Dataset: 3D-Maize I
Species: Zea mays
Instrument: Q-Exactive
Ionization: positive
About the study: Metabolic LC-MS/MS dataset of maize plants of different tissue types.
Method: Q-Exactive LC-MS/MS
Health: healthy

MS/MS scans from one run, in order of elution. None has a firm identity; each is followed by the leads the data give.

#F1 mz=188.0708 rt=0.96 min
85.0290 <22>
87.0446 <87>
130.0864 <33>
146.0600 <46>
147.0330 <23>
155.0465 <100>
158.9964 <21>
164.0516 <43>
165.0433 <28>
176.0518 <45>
Ion formula probably C11H10NO2+. Some main peaks are unassigned, so the spectrum may be mixed.

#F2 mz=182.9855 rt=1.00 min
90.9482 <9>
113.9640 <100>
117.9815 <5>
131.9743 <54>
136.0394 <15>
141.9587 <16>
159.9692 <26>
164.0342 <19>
Reads as inorganic or metal-containing ion.

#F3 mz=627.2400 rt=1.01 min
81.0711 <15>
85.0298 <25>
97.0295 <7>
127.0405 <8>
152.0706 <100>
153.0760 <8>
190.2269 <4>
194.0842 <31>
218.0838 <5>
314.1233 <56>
Ion formula probably C28H39N2O14+.
Peak formulas, by exact mass: 314.1233 = C14H20NO7+; 194.0842 = C13H10N2+•; 152.0706 = C8H10NO2+; 97.0295 = C5H5O2+; 81.0711 = C6H9+
